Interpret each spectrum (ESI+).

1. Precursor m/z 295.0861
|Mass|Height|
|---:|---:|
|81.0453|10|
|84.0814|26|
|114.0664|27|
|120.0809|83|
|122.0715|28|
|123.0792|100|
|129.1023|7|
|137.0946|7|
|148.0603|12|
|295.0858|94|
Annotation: C12H15N4O3S+; most likely C12H14N4O3S as [M+H]+. No structure assigned. Estimated probability 0.71. Retention time: 0.5 min.
Peaks: m/z 81.0453 C4H5N2+; m/z 84.0814 C5H10N+; m/z 114.0664 C4H8N3O+; m/z 120.0809 C8H10N+; m/z 122.0715 C6H8N3+; m/z 123.0792 C6H9N3+•; m/z 295.0858 C12H15N4O3S+ (precursor)
Possible structures for C12H14N4O3S [M+H]+ (probability): Cc1ncc(Cn2c(C)c(CC(=O)O)sc2=O)c(N)n1 (in silico): 13%; other: 87%

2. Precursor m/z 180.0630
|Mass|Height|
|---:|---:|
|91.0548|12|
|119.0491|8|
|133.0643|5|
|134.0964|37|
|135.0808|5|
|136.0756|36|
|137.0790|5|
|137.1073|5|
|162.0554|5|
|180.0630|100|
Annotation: Composition C7H11NNaO3+; not identified further. This ion alone may not settle the call. Retention time: 0.5 min.

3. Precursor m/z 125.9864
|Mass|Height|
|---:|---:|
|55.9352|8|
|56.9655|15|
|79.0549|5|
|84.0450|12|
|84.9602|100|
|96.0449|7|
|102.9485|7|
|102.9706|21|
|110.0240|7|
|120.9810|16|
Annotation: Probably not a sample metabolite as such: calcium adduct ion, CaC3H4NO2+. Estimated probability 0.65. Retention time: 0.6 min.

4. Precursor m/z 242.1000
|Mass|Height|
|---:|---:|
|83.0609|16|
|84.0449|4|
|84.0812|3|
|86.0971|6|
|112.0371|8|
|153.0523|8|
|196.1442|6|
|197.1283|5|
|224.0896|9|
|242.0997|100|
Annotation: Likely pantothenic acid, CC(C)(CO)C(O)C(=O)NCCC(=O)O (C9H17NO5, [M+Na]+). Estimated probability 0.87. Retention time: 0.5 min.
Peaks: m/z 84.0449 C4H6NO+; m/z 84.0812 C5H10N+; m/z 86.0971 C5H12N+; m/z 112.0371 C3H7NNaO2+; m/z 153.0523 C6H10NaO3+; m/z 224.0896 C9H15NNaO4+; m/z 242.0997 C9H17NNaO5+ (precursor)
Possible structures for C9H17NO5 [M+Na]+ (probability): pantothenic acid, CC(C)(CO)C(O)C(=O)NCCC(=O)O: 87%; other: 13%

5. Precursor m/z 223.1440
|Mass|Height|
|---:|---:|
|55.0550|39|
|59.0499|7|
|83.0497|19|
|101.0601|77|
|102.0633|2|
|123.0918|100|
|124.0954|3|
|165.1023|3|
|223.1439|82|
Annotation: Tentative composition C12H19N2O2+. Estimated probability 0.84. Retention time: 0.5 min.
Peaks: m/z 55.0550 C4H7+; m/z 59.0499 C3H7O+; m/z 83.0497 C5H7O+; m/z 101.0601 C5H9O2+; m/z 123.0918 C7H11N2+; m/z 223.1439 C12H19N2O2+ (precursor)

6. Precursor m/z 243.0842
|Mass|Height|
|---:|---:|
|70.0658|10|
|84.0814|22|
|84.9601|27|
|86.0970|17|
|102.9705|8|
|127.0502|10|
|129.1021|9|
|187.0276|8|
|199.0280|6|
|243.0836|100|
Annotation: Low-mass fragments fit 127.0502 C5H7N2O2+, 84.0814 C5H10N+. Retention time: 0.5 min.

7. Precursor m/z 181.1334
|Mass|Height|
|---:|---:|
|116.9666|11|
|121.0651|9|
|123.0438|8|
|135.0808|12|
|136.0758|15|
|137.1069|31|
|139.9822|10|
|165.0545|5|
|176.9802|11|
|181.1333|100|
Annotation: Composition C10H17N2O+; not identified further. This scan alone may not settle the call. Estimated probability 0.97. Retention time: 0.6 min.
Peaks: m/z 121.0651 C8H9O+; m/z 135.0808 C9H11O+; m/z 136.0758 C8H10NO+; m/z 137.1069 C8H13N2+; m/z 181.1333 C10H17N2O+ (precursor)
Possible structures for C10H13NO [M+NH4]+ (probability): Methcathinone, CNC(C)C(=O)c1ccccc1: 13%; other: 87%

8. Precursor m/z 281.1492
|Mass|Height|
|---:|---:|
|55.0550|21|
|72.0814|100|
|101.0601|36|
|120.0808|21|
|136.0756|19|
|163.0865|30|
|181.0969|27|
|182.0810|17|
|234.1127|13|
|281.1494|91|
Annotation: Tentatively Val-Tyr, CC(C)C(N)C(=O)NC(Cc1ccc(O)cc1)C(=O)O or a related isomer (C14H20N2O4, [M+H]+). Estimated probability 0.55. Retention time: 0.5 min.
Peaks: m/z 55.0550 C4H7+; m/z 72.0814 C4H10N+; m/z 101.0601 C5H9O2+; m/z 120.0808 C8H10N+; m/z 136.0756 C8H10NO+; m/z 163.0865 C9H11N2O+; m/z 181.0969 C9H13N2O2+; m/z 182.0810 C9H12NO3+; m/z 234.1127 C13H16NO3+; m/z 281.1494 C14H21N2O4+ (precursor)
Possible structures for C14H20N2O4 [M+H]+ (probability): Val-Tyr, CC(C)C(N)C(=O)NC(Cc1ccc(O)cc1)C(=O)O: 55%; other: 45%

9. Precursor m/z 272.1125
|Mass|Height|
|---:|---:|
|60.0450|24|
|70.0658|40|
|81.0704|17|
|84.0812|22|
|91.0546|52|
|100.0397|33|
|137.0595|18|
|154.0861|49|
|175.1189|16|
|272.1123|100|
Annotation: Tentative composition C12H18NO6+. Estimated probability 0.53. Retention time: 0.5 min.
Peaks: m/z 60.0450 C2H6NO+; m/z 70.0658 C4H8N+; m/z 81.0704 C6H9+; m/z 84.0812 C5H10N+; m/z 91.0546 C7H7+; m/z 100.0397 C4H6NO2+; m/z 137.0595 C8H9O2+; m/z 154.0861 C8H12NO2+; m/z 272.1123 C12H18NO6+ (precursor)

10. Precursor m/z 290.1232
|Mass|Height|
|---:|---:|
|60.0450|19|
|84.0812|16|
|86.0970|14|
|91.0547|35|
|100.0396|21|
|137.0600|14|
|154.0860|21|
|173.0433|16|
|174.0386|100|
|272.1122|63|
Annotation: C12H20NO7+; most likely C12H19NO7 as [M+H]+. No structure assigned. Retention time: 0.5 min.

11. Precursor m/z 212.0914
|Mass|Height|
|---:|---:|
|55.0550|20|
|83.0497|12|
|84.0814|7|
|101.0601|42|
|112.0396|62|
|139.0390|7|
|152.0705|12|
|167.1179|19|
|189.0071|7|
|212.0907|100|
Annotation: C10H14NO4+; most likely C10H13NO4 as [M+H]+. No structure assigned. Estimated probability 0.82. Retention time: 0.4 min.
Peaks: m/z 55.0550 C4H7+; m/z 83.0497 C5H7O+; m/z 84.0814 C5H10N+; m/z 101.0601 C5H9O2+; m/z 112.0396 C5H6NO2+; m/z 139.0390 C7H7O3+; m/z 152.0705 C8H10NO2+; m/z 212.0907 C10H14NO4+ (precursor)

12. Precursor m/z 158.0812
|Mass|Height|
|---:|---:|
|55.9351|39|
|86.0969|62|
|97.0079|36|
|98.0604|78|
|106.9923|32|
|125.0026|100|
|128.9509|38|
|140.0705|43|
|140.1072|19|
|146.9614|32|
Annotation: C7H12NO3+; most likely C7H11NO3 as [M+H]+. No structure assigned. Retention time: 0.6 min.

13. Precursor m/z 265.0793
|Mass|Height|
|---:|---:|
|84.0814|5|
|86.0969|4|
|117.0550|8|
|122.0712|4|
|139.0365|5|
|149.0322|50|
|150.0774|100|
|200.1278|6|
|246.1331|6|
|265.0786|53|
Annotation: Likely Thymidine, Cc1cn(C2CC(O)C(CO)O2)c(=O)[nH]c1=O (C10H14N2O5, [M+Na]+). Class: Pyrimidine nucleosides. Estimated probability 0.71. Retention time: 0.5 min.
Peaks: m/z 84.0814 C5H10N+; m/z 117.0550 C5H9O3+ from *C1CC(O)C(CO)O1; m/z 139.0365 C5H8NaO3+; m/z 149.0322 C5H6N2NaO2+; m/z 265.0786 C10H14N2NaO5+ (precursor)
Possible structures for C10H14N2O5 [M+Na]+ (probability): Thymidine, Cc1cn(C2CC(O)C(CO)O2)c(=O)[nH]c1=O: 71%; CC=C1C(=O)NC(=O)N1C1CC(O)C(CO)O1: 4%; CC(=O)C1=NC(=O)N(C2CC(O)C(CO)O2)C1: 4%; other: 21%

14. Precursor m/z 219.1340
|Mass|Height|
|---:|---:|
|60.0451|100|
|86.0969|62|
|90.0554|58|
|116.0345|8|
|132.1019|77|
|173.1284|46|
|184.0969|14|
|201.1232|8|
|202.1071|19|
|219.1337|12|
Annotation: Tentatively Serylleucine, CC(C)CC(NC(=O)C(N)CO)C(=O)O or a related isomer (C9H18N2O4, [M+H]+). Class: Carboxylic acids and derivatives. Estimated probability 0.64. Retention time: 0.5 min.
Peaks: m/z 60.0451 C2H6NO+; m/z 86.0969 C5H12N+; m/z 90.0554 C3H8NO2+; m/z 116.0345 C4H6NO3+; m/z 132.1019 C6H14NO2+; m/z 173.1284 C8H17N2O2+; m/z 184.0969 C9H14NO3+; m/z 201.1232 C9H17N2O3+; m/z 202.1071 C9H16NO4+; m/z 219.1337 C9H19N2O4+ (precursor)
Possible structures for C9H18N2O4 [M+H]+ (probability): Serylleucine, CC(C)CC(NC(=O)C(N)CO)C(=O)O: 20%; Ser-Ile, CCC(C)C(NC(=O)C(N)CO)C(=O)O: 19%; other: 61%

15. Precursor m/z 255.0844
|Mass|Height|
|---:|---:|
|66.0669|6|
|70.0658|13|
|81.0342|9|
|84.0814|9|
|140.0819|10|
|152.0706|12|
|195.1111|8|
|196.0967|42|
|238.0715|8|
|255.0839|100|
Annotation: Low-mass fragments fit 152.0706 C8H10NO2+, 140.0819 C6H10N3O+. Retention time: 0.7 min.

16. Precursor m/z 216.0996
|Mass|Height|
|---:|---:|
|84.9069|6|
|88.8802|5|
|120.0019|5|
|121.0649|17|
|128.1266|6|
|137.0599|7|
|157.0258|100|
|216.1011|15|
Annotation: C11H15NNaO2+; most likely C11H15NO2 as [M+Na]+. No structure assigned. This scan alone may not settle the call. Estimated probability 0.79. Retention time: 0.8 min.
Peaks: m/z 121.0649 C8H9O+; m/z 137.0599 C8H9O2+; m/z 157.0258 C8H6NaO2+; m/z 216.1011 C11H15NNaO2+ (precursor)
Possible structures for C11H15NO2 [M+Na]+ (probability): Methedrone, CNC(C)C(=O)c1ccc(OC)cc1: 14%; other: 86%

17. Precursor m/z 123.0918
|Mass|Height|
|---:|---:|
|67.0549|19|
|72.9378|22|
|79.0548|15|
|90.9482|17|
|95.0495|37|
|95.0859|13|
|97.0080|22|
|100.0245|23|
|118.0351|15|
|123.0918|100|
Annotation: Tentative composition C7H11N2+. Possibly formed in the source. Retention time: 0.6 min.

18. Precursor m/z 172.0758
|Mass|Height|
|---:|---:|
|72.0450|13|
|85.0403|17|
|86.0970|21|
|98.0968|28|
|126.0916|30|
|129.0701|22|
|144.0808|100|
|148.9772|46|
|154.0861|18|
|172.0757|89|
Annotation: Composition C11H10NO+; not identified further. This scan alone may not settle the call. Retention time: 0.7 min.

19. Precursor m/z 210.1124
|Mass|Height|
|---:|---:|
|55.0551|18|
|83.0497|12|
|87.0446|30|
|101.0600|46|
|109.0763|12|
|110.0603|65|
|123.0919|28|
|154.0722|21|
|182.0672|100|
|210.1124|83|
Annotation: C11H16NO3+; most likely C11H15NO3 as [M+H]+. No structure assigned. Estimated probability 0.81. Retention time: 0.5 min.
Peaks: m/z 55.0551 C4H7+; m/z 83.0497 C5H7O+; m/z 87.0446 C4H7O2+; m/z 101.0600 C5H9O2+; m/z 110.0603 C6H8NO+; m/z 210.1124 C11H16NO3+ (precursor)

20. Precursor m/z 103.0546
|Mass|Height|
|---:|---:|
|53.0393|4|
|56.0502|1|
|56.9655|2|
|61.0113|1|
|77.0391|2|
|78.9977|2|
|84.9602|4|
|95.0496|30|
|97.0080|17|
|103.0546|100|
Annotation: Tentative composition C8H7+. This ion alone may not settle the call. Retention time: 0.5 min.

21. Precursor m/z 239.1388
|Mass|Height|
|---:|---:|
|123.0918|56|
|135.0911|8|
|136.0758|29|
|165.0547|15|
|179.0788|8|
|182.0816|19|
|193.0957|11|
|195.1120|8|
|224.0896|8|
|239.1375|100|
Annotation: Tentative formulas, best first: C12H19N2O3+ (score 0.85, explains 50%). Top candidate: [M+H]+ of C12H18N2O3. If C12H19N2O3+: fragments: 182.0816 C9H12NO3+, 165.0547 C9H9O3+, 136.0758 C8H10NO+, 135.0911 C8H11N2+, 123.0918 C7H11N2+. Retention time: 0.5 min.

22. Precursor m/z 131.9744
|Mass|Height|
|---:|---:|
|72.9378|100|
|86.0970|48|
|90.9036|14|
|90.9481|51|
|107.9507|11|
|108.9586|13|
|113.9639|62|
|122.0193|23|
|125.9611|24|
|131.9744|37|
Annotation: Reads as inorganic or metal-containing ion. Estimated probability 0.80. Retention time: 0.7 min.

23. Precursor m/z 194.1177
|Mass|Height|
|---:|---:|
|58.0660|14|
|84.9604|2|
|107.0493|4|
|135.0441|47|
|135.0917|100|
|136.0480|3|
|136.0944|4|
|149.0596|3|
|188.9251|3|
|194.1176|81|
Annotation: Tentative composition C11H16NO2+. Retention time: 0.6 min.

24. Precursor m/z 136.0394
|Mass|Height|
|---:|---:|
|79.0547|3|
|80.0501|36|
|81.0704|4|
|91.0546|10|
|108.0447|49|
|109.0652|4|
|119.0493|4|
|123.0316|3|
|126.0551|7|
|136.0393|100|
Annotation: Tentatively 5-Aminosalicylic acid, Nc1ccc(O)c(C(=O)O)c1 (C7H7NO3, [M+H-H2O]+). Class: Benzene and substituted derivatives. Estimated probability 0.65. Retention time: 0.7 min.
Peaks: m/z 80.0501 C5H6N+; m/z 108.0447 C6H6NO+; m/z 136.0393 C7H6NO2+ (precursor)
Possible structures for C7H7NO3 [M+H-H2O]+ (probability): 5-Aminosalicylic acid, Nc1ccc(O)c(C(=O)O)c1: 65%; 3-Hydroxyanthranilic acid, Nc1c(O)cccc1C(=O)O: 6%; 3-aminosalicylic acid, Nc1cccc(C(=O)O)c1O: 4%; other: 25%

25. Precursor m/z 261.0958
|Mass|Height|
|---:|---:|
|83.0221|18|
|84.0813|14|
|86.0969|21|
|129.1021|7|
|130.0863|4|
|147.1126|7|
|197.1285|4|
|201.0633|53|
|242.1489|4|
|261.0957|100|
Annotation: Tentative composition C10H14N4NaO3+. This ion alone may not settle the call. Estimated probability 0.85. Retention time: 0.5 min.
Peaks: m/z 84.0813 C5H10N+; m/z 86.0969 C5H12N+; m/z 129.1021 C6H13N2O+; m/z 130.0863 C6H12NO2+; m/z 201.0633 C9H10N2NaO2+; m/z 261.0957 C10H14N4NaO3+ (precursor)

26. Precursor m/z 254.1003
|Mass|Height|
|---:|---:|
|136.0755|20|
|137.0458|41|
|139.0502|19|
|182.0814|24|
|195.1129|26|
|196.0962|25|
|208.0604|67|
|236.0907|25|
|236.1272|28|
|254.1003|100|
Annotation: Neutral losses: H2O to 236.0907. Low-mass fragments fit 137.0458 C5H5N4O+, 136.0755 C8H10NO+. Retention time: 0.5 min.

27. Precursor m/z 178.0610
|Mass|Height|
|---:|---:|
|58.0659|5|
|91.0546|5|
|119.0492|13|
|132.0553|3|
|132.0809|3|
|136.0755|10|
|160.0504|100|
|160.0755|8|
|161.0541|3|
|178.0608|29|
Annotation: C8H8N3O2+; most likely C8H7N3O2 as [M+H]+. No structure assigned. Estimated probability 0.75. Retention time: 0.5 min.
Peaks: m/z 91.0546 C7H7+; m/z 160.0504 C8H6N3O+; m/z 178.0608 C8H8N3O2+ (precursor)

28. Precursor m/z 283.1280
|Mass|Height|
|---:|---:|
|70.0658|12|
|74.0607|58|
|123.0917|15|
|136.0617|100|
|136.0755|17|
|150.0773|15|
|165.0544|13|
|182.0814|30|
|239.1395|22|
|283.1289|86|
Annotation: Composition C13H19N2O5+; not identified further. Class: Carboxylic acids and derivatives. Estimated probability 0.99. Retention time: 0.4 min.
Peaks: m/z 70.0658 C4H8N+; m/z 74.0607 C3H8NO+; m/z 123.0917 C7H11N2+; m/z 136.0755 C8H10NO+; m/z 150.0773 C5H12NO4+; m/z 165.0544 C9H9O3+; m/z 182.0814 C9H12NO3+; m/z 239.1395 C12H19N2O3+; m/z 283.1289 C13H19N2O5+ (precursor)

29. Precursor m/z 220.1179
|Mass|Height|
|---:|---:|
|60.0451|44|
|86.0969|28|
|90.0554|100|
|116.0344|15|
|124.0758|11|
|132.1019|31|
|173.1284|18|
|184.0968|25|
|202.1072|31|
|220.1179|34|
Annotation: Likely pantothenic acid, CC(C)(CO)C(O)C(=O)NCCC(=O)O (C9H17NO5, [M+H]+). Estimated probability 0.84. Retention time: 0.5 min.
Peaks: m/z 60.0451 C2H6NO+; m/z 86.0969 C5H12N+; m/z 90.0554 C3H8NO2+; m/z 116.0344 C4H6NO3+ from *C(=O)NCCC(=O)O; m/z 124.0758 C7H10NO+; m/z 132.1019 C6H14NO2+; m/z 184.0968 C9H14NO3+; m/z 202.1072 C9H16NO4+; m/z 220.1179 C9H18NO5+ (precursor)
Possible structures for C9H17NO5 [M+H]+ (probability): pantothenic acid, CC(C)(CO)C(O)C(=O)NCCC(=O)O: 84%; other: 16%

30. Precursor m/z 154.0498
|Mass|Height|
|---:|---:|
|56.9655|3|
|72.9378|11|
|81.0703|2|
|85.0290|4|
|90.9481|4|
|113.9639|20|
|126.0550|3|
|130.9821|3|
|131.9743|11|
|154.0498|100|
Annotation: Composition C7H8NO3+; not identified further. This scan alone may not settle the call. Retention time: 0.6 min.

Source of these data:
Organism or sample type: Rattus norvegicus
Instrument: Q Exactive
Run details: method: C18 reverse phase, positive mode, Q Exactive; strain: Sprague Dawley; extract: methanol-water methanol-water (1:1); treatment: control diet; time: time point 2; latitude and longitude as deposited: 42.06 N, 87.67 W; material: feces
Title: ONR Primary - Stool and Plasma
Keywords: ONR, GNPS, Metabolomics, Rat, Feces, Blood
